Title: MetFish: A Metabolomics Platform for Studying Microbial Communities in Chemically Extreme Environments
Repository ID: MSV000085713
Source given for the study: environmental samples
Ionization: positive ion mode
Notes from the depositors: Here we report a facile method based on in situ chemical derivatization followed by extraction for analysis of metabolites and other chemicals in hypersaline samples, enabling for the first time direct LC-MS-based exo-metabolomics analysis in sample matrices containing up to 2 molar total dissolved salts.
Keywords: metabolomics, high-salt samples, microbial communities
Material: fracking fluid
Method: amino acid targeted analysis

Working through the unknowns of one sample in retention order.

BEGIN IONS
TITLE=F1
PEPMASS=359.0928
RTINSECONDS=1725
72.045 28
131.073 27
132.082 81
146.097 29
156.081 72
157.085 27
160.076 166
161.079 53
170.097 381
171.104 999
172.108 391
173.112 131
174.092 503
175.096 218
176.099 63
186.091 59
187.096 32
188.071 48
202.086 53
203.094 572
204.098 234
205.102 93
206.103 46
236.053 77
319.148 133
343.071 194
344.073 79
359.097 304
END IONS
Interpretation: Low-mass fragments fit 156.081 C11H10N+, 132.082 C9H10N+.

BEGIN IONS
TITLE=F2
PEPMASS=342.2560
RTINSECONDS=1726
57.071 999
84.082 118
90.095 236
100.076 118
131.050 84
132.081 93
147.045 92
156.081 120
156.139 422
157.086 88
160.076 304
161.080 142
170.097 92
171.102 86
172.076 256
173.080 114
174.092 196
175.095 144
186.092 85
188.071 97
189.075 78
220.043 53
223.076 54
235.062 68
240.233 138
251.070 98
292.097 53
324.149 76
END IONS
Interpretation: Low-mass fragments fit 156.081 C11H10N+, 132.081 C9H10N+, 100.076 C5H10NO+, 84.082 C5H10N+, 57.071 C4H9+.

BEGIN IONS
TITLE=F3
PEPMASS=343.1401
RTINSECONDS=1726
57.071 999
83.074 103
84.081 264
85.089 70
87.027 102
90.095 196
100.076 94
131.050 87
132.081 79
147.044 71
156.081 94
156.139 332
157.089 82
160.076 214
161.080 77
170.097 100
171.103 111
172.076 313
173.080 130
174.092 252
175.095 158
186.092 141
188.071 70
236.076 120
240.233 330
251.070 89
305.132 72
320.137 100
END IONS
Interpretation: Low-mass fragments fit 156.081 C11H10N+, 132.081 C9H10N+, 100.076 C5H10NO+, 84.081 C5H10N+, 57.071 C4H9+. Possible markers: 84.081 (lysine or pipecolate immonium).
